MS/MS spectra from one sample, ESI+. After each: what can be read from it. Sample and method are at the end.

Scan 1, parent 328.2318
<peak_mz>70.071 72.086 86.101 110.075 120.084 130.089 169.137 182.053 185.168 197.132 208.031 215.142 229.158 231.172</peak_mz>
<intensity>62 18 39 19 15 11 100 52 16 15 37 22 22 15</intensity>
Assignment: Tentative composition C14H34NO7+. This spectrum alone may not be enough to confirm it. Some main peaks are unassigned, so the spectrum may be mixed. RT 195 s.

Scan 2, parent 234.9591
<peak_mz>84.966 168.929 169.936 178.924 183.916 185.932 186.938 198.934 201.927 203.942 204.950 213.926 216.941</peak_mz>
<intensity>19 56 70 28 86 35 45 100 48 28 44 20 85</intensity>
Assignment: Likely inorganic or metal-containing ion. Confidence 0.80. RT 13 s.

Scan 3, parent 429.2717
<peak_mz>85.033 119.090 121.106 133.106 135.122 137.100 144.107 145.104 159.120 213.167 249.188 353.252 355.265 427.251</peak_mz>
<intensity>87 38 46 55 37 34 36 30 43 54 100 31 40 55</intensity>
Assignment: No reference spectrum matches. No confident formula. RT 311 s.

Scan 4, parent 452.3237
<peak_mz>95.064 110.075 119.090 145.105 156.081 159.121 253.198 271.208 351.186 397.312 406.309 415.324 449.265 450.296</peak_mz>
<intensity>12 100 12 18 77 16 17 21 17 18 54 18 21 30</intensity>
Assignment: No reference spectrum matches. No confident formula. RT 278 s.

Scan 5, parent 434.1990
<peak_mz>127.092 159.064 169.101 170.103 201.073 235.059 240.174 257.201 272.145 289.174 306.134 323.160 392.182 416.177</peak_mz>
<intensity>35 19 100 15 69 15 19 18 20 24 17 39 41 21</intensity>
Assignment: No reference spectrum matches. No confident formula. Mass differences fit C6H10O5 to 272.145. RT 73 s.

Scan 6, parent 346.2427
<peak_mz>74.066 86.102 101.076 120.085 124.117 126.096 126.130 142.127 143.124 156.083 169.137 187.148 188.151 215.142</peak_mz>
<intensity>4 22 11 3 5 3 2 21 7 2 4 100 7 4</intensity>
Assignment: Tentative composition C21H32NO3+. A better scan would help confirm this. Confidence 0.59. RT 203 s.

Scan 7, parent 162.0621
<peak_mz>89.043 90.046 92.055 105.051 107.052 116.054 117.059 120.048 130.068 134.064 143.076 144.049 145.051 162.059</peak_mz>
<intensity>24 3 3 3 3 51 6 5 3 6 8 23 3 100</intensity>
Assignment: Likely formula C6H11NO2S ([M+H]+, ion C6H12NO2S+). Confidence 0.84. RT 210 s.

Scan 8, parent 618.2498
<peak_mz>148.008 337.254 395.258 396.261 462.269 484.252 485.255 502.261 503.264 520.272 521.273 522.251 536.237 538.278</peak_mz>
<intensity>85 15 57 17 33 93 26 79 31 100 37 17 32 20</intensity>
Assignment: Tentative composition C26H46NNaO10PS+. Confidence 0.58. RT 253 s.
Possible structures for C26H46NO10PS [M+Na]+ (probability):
- CC(CCC(=O)NCCS(=O)(=O)O)C1CCC2C3C(O)CC4CC(OP(=O)(O)O)CCC4(C)C3CC(O)C12C 0.15
- none of these 0.85

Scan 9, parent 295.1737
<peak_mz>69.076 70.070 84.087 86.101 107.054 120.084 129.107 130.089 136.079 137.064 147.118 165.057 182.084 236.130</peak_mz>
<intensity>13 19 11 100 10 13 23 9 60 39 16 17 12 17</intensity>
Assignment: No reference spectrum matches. No confident formula. RT 158 s.

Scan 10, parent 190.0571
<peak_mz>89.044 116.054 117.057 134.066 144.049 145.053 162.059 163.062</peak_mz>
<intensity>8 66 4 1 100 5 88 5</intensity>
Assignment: Likely formula C7H11NO3S ([M+H]+, ion C7H12NO3S+). Confidence 0.89. RT 225 s.

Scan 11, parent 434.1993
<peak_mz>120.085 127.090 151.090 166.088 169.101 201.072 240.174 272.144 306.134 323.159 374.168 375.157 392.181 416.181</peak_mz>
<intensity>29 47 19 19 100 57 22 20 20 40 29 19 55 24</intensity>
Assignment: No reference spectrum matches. No confident formula. Mass differences fit C6H10O5 to 272.144. RT 59 s.

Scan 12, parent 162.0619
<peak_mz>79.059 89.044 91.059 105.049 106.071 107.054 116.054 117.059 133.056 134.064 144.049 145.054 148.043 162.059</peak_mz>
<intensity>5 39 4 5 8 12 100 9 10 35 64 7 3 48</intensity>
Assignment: Likely formula C6H11NO2S ([M+H]+, ion C6H12NO2S+). Confidence 0.83. RT 170 s.

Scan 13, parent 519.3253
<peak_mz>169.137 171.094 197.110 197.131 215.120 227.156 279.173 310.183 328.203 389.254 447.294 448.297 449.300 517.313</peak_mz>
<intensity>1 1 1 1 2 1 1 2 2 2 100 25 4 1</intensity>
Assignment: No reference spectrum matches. Ranked ion formulas (unconfirmed): C32H43N2O4+, score 0.14. RT 312 s.

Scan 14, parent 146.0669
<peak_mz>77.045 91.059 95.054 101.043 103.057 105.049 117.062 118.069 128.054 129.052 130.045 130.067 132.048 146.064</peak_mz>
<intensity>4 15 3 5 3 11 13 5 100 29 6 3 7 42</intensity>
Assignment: Likely formula C6H11NOS ([M+H]+, ion C6H12NOS+). Confidence 0.88. RT 191 s.

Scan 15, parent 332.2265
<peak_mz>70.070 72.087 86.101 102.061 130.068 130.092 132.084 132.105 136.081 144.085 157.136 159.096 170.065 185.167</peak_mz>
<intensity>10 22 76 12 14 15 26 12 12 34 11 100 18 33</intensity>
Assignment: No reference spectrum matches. No confident formula. RT 155 s.

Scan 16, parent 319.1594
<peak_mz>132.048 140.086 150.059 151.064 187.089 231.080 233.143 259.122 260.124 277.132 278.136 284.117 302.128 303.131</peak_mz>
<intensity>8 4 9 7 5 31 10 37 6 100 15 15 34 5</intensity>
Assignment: Likely metal adduct ion. Confidence 0.55. RT 179 s.

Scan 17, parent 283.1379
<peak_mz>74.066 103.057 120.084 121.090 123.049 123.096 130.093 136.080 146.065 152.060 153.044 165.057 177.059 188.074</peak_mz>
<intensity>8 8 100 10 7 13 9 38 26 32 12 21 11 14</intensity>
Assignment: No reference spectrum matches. No confident formula. RT 57 s.

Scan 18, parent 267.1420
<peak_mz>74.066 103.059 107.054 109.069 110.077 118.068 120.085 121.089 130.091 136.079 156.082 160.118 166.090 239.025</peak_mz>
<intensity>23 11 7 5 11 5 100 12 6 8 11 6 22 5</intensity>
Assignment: Tentative composition C18H19O2+. This spectrum alone may not be enough to confirm it. Some main peaks are unassigned, so the spectrum may be mixed. RT 150 s.

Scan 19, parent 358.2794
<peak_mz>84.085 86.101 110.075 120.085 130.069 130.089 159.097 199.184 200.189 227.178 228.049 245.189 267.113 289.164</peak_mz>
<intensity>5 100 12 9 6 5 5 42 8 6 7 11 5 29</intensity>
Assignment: Tentative composition C20H40NO2S+. This spectrum alone may not be enough to confirm it. Some main peaks are unassigned, so the spectrum may be mixed. RT 225 s.

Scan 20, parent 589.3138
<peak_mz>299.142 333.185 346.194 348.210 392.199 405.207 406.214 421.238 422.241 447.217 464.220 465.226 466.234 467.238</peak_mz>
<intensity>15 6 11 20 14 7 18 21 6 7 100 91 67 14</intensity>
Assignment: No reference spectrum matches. Ranked ion formulas (unconfirmed): C31H45N2O9+, score 0.17. RT 295 s.

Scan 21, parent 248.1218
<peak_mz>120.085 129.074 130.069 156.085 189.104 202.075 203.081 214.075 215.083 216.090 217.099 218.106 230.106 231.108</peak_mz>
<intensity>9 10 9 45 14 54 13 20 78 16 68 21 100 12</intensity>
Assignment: Likely metal adduct ion. Confidence 0.51. RT 164 s.

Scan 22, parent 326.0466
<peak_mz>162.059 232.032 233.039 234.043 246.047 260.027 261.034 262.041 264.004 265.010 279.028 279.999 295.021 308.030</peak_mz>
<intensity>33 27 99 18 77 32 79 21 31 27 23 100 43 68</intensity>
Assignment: Likely metal adduct ion. Confidence 0.56. RT 172 s.

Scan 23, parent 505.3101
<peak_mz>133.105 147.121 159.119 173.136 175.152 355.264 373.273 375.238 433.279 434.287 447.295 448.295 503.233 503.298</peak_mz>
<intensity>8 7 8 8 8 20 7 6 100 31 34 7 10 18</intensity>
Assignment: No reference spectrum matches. Ranked ion formulas (unconfirmed): C28H45N2O4S+, score 0.17. RT 301 s.

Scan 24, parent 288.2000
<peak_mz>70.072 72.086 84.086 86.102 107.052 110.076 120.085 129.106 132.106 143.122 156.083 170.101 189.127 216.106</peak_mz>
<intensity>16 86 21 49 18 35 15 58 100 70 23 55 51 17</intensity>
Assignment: Tentative composition C18H26NO2+. May be an in-source fragment. Some main peaks are unassigned, so the spectrum may be mixed. RT 189 s.

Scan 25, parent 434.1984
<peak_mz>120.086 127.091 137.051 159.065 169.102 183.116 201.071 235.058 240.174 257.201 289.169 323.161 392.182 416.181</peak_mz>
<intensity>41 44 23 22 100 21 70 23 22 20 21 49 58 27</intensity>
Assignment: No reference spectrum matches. No confident formula. RT 57 s.

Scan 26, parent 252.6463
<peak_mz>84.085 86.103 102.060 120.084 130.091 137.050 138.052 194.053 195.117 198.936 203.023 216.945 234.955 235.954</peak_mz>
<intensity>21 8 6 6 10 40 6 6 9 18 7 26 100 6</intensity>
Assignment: Likely inorganic or metal-containing ion. A better scan would help confirm this. Confidence 0.57. RT 67 s.

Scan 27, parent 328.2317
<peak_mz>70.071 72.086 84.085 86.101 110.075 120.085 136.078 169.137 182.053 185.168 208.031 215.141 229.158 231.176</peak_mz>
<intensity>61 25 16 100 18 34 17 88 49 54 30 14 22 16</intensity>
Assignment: Tentative composition C14H34NO7+. This spectrum alone may not be enough to confirm it. Some main peaks are unassigned, so the spectrum may be mixed. RT 196 s.

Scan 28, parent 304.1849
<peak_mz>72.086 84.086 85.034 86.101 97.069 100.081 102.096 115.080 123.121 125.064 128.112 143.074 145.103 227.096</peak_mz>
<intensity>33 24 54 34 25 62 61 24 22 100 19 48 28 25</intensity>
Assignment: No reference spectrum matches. No confident formula. RT 155 s.

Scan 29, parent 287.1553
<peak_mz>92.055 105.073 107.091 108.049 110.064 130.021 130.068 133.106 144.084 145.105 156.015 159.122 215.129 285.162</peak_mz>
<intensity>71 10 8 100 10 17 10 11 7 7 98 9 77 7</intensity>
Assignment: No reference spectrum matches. No confident formula. RT 217 s.

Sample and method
Species: Mus musculus
MS platform: impact
Time: day 3 post-infection
Material: feces
Latitude and longitude as deposited: 32.84 N, 117.26 W
Treatment: Trypanosoma cruzi infection (CL+Luc)
Infection phase: post
Health: Chagas disease (infected)
Extract: 50% methanol
Method: LC-MS C18 positive ESI, maXis Impact
